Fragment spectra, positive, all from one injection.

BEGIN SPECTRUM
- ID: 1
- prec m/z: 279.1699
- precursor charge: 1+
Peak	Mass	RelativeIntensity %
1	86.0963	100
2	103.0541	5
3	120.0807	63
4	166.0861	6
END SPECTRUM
Tentatively H-Leu-Phe-OH, CC(C)CC(N)C(=O)NC(Cc1ccccc1)C(=O)O or a related isomer (C15H22N2O3, [M+H]+). (p = 0.53). Elutes at 149 s. CE 50.
Assigned peaks: 166.0861 C9H12NO2+; 120.0807 C8H10N+; 103.0541 C8H7+; 86.0963 C5H12N+
Possible structures for C15H22N2O3 [M+H]+ (probability): H-Leu-Phe-OH, CC(C)CC(N)C(=O)NC(Cc1ccccc1)C(=O)O (53%); H-Ile-Phe, CCC(C)C(N)C(=O)NC(Cc1ccccc1)C(=O)O (6%); other (41%)

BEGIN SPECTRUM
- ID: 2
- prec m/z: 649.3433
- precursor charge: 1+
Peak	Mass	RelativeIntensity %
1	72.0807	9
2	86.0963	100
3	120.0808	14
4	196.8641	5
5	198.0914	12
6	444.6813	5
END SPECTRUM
Ion formula probably C32H49N4O10+. This ion alone may not settle the call. (p = 0.55). Elutes at 150 s. CE 50.
Assigned peaks: 198.0914 C13H12NO+; 120.0808 C8H10N+; 86.0963 C5H12N+; 72.0807 C4H10N+

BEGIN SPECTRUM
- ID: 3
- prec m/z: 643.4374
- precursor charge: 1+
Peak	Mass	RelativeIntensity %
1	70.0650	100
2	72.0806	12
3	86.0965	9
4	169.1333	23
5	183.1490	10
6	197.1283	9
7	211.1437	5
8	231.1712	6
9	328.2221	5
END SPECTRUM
Ion formula probably C31H59N6O8+. (p = 0.57). Elutes at 151 s. CE 50.
Assigned peaks: 328.2221 C16H30N3O4+; 211.1437 C11H19N2O2+; 197.1283 C10H17N2O2+; 183.1490 C10H19N2O+; 169.1333 C9H17N2O+; 86.0965 C5H12N+; 72.0806 C4H10N+; 70.0650 C4H8N+

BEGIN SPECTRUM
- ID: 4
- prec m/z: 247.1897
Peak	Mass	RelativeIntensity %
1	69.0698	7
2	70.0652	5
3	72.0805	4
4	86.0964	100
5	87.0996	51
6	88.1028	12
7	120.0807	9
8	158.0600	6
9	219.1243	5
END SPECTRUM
Small ions: 120.0807 C8H10N+, 86.0964 C5H12N+, 70.0652 C4H8N+, 69.0698 C5H9+. No formula scored well. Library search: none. The spectrum may be mixed. Elutes at 152 s. CE 50.

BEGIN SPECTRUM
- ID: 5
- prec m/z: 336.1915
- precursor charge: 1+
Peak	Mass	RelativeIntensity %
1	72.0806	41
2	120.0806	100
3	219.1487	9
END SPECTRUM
Likely formula C17H25N3O4 ([M+H]+, ion C17H26N3O4+). (p = 1.00). Elutes at 150 s. CE 50.
Assigned peaks: 219.1487 C13H19N2O+; 120.0806 C8H10N+; 72.0806 C4H10N+
Possible structures for C17H25N3O4 [M+H]+ (probability): Phe-Val-Ala, CC(NC(=O)C(NC(=O)C(N)Cc1ccccc1)C(C)C)C(=O)O (30%); Val-Phe-Ala, CC(NC(=O)C(Cc1ccccc1)NC(=O)C(N)C(C)C)C(=O)O (9%); Val-Ala-Phe, CC(NC(=O)C(N)C(C)C)C(=O)NC(Cc1ccccc1)C(=O)O (4%); other (57%)

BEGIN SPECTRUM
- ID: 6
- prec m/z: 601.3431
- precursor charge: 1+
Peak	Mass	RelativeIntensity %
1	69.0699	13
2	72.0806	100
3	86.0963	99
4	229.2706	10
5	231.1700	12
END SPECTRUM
Small ions: 86.0963 C5H12N+, 72.0806 C4H10N+, 69.0699 C5H9+. Formula candidates: C28H49N4O10+ (89% of fragment height). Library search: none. Elutes at 149 s. CE 50.

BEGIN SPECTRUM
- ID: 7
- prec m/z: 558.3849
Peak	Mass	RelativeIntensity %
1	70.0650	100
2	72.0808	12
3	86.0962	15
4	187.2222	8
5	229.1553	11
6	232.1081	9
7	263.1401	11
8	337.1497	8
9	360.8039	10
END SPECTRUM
Small ions: 86.0962 C5H12N+, 72.0808 C4H10N+, 70.0650 C4H8N+. No formula scored well. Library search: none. Elutes at 150 s. CE 50.

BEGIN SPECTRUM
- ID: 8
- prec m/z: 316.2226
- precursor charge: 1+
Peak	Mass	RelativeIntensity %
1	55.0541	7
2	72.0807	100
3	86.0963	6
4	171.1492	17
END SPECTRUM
Likely CC(C)C(N)C(=O)NC(C(=O)NC(C(=O)O)C(C)C)C(C)C or a close isomer (C15H29N3O4, [M+H]+). (p = 0.77). Elutes at 151 s. CE 50.
Assigned peaks: 171.1492 C9H19N2O+; 86.0963 C5H12N+; 72.0807 C4H10N+; 55.0541 C4H7+
Possible structures for C15H29N3O4 [M+H]+ (probability): CC(C)C(N)C(=O)NC(C(=O)NC(C(=O)O)C(C)C)C(C)C (77%); other (23%)

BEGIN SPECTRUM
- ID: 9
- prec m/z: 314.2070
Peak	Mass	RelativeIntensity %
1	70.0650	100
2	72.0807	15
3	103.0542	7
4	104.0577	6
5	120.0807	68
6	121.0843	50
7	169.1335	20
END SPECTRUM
Tentatively Pro-Val-Val, CC(C)C(NC(=O)C(NC(=O)C1CCCN1)C(C)C)C(=O)O or a related isomer (C15H27N3O4, [M+H]+). (p = 0.64). Elutes at 149 s. CE 50.
Assigned peaks: 169.1335 C9H17N2O+; 120.0807 C8H10N+; 103.0542 C8H7+; 72.0807 C4H10N+; 70.0650 C4H8N+
Possible structures for C15H27N3O4 [M+H]+ (probability): Pro-Val-Val, CC(C)C(NC(=O)C(NC(=O)C1CCCN1)C(C)C)C(=O)O (64%); other (36%)

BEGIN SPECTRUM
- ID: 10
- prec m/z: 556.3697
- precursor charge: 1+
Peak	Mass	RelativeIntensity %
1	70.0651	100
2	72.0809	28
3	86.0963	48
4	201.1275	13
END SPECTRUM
Ion formula probably C27H50N5O7+. A better scan would help confirm this. (p = 0.79). Elutes at 151 s. CE 50.
Assigned peaks: 201.1275 C14H17O+; 86.0963 C5H12N+; 72.0809 C4H10N+; 70.0651 C4H8N+

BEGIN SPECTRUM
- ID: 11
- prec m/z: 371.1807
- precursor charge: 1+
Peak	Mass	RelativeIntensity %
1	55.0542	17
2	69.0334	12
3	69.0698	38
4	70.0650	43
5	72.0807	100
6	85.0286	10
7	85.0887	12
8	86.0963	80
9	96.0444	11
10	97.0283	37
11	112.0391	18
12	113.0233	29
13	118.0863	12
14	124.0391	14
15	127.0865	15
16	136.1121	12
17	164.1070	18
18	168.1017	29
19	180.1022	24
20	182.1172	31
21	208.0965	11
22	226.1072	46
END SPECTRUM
Likely formula C17H26N2O7 ([M+H]+, ion C17H27N2O7+). (p = 0.74). Elutes at 149 s. CE 50.
Assigned peaks: 226.1072 C11H16NO4+; 208.0965 C11H14NO3+; 182.1172 C10H16NO2+; 180.1022 C10H14NO2+; 168.1017 C9H14NO2+; 164.1070 C10H14NO+; 136.1121 C9H14N+; 127.0865 C6H11N2O+; 124.0391 C6H6NO2+; 118.0863 C5H12NO2+; 113.0233 C5H5O3+; 112.0391 C5H6NO2+; 97.0283 C5H5O2+; 96.0444 C5H6NO+; 86.0963 C5H12N+; 85.0286 C4H5O2+; 72.0807 C4H10N+; 70.0650 C4H8N+; 69.0698 C5H9+; 69.0334 C4H5O+; 55.0542 C4H7+

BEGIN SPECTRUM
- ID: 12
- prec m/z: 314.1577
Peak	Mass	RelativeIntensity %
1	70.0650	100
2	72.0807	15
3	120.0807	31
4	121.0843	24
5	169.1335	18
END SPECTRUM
Tentatively Phe-Phe, NC(Cc1ccccc1)C(=O)NC(Cc1ccccc1)C(=O)O or a related isomer (C18H20N2O3, [M+H]+). What was isolated is the M+1 isotope of that ion. (p = 0.52) The spectrum may be mixed. Elutes at 151 s. CE 50.

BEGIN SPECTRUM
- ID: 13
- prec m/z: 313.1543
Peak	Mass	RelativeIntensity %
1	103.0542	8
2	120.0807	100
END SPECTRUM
Likely Phe-Phe, NC(Cc1ccccc1)C(=O)NC(Cc1ccccc1)C(=O)O or a close isomer (C18H20N2O3, [M+H]+). (p = 0.82). Elutes at 151 s. CE 50.
Assigned peaks: 120.0807 C8H10N+; 103.0542 C8H7+
Possible structures for C18H20N2O3 [M+H]+ (probability): Phe-Phe, NC(Cc1ccccc1)C(=O)NC(Cc1ccccc1)C(=O)O (82%); other (18%)

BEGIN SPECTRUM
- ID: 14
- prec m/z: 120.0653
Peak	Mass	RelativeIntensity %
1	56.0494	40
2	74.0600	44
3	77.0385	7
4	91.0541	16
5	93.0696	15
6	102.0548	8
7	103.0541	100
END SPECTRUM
Ion formula C4H10NO3+; adduct and structure open. Elutes at 151 s. CE 50.

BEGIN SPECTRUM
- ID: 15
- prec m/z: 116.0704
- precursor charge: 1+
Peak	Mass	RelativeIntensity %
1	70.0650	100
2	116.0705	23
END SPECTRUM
Likely formula C5H9NO2 ([M+H]+, ion C5H10NO2+). Class: Carboxylic acids and derivatives. A better scan would help confirm this. (p = 0.79). Elutes at 149 s. CE 50.
Assigned peaks: 116.0705 C5H10NO2+ (precursor); 70.0650 C4H8N+ (CH2O2 lost)
Possible structures for C5H9NO2 [M+H]+ (probability): Proline, O=C(O)C1CCCN1 (33%); other (67%)

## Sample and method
Organism: Escherichia coli
Acquired on: Thermo Orbitrap Exploris 240
Sample: dose: 4x MIC; strain: clinical isolate; time: 0 h; material: culture supernatant
Data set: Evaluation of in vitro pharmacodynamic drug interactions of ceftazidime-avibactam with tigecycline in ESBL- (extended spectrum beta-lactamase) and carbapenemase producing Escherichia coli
